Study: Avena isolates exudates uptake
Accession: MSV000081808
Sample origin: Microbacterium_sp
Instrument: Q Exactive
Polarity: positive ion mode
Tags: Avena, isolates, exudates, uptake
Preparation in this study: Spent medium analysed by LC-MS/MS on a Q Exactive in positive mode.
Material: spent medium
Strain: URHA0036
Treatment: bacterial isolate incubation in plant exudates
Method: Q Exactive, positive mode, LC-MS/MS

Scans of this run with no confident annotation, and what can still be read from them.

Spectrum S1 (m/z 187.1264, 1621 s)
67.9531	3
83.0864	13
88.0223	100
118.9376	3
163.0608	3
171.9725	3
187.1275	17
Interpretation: Small ions: 83.0864 C6H11+. Formula: undetermined. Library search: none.

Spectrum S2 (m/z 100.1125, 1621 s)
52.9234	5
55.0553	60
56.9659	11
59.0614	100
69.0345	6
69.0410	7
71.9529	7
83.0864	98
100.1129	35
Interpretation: Small ions: 83.0864 C6H11+, 55.0553 C4H7+. Formula: undetermined. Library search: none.

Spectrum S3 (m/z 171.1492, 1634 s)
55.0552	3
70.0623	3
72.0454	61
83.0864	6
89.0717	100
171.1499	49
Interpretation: Small ions: 89.0717 C3H9N2O+, 83.0864 C6H11+, 72.0454 C3H6NO+. Formula: undetermined. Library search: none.

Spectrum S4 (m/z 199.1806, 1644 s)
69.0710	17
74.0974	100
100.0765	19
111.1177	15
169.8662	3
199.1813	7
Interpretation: Small ions: 111.1177 C8H15+, 100.0765 C5H10NO+, 74.0974 C4H12N+, 69.0710 C5H9+. Formula: undetermined. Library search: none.

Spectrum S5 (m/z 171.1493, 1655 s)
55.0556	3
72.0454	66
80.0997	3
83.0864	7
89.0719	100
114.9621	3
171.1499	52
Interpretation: Small ions: 89.0719 C3H9N2O+, 83.0864 C6H11+, 72.0454 C3H6NO+. Formula: undetermined. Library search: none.

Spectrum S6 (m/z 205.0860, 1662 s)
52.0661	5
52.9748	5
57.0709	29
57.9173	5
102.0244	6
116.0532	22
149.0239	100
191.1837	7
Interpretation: Small ions: 57.0709 C4H9+. Formula: undetermined. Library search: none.

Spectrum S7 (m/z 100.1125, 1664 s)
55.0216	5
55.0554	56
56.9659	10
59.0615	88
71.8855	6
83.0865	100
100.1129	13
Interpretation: Small ions: 83.0865 C6H11+, 55.0554 C4H7+. Formula: undetermined. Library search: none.

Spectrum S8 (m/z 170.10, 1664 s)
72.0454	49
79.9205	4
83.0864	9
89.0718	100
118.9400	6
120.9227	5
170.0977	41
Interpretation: Small ions: 83.0864 C6H11+. Formula: undetermined. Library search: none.

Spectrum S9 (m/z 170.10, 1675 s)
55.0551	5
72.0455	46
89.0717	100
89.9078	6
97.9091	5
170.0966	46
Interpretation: Formula: undetermined. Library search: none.

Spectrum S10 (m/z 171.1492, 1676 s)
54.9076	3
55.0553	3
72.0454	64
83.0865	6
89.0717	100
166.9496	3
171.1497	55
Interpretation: Small ions: 89.0717 C3H9N2O+, 83.0865 C6H11+, 72.0454 C3H6NO+. Formula: undetermined. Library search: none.

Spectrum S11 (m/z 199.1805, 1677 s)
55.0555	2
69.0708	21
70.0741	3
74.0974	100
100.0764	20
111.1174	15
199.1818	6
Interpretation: Small ions: 111.1174 C8H15+, 100.0764 C5H10NO+, 74.0974 C4H12N+, 69.0708 C5H9+. Formula: undetermined. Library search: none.

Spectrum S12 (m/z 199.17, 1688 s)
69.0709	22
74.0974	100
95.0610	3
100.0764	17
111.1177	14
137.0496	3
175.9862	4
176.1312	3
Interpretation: Small ions: 111.1177 C8H15+, 69.0709 C5H9+. Formula: undetermined. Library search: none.

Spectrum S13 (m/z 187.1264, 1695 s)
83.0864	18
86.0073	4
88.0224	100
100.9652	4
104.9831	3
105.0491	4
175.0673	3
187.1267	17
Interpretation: Small ions: 83.0864 C6H11+. Formula: undetermined. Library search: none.

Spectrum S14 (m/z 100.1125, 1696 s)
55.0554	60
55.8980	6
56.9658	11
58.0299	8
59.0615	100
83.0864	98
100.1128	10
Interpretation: Small ions: 83.0864 C6H11+, 55.0554 C4H7+. Formula: undetermined. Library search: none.

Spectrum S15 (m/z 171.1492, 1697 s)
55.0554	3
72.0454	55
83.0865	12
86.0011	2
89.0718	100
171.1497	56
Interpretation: Small ions: 89.0718 C3H9N2O+, 83.0865 C6H11+, 72.0454 C3H6NO+. Formula: undetermined. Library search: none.
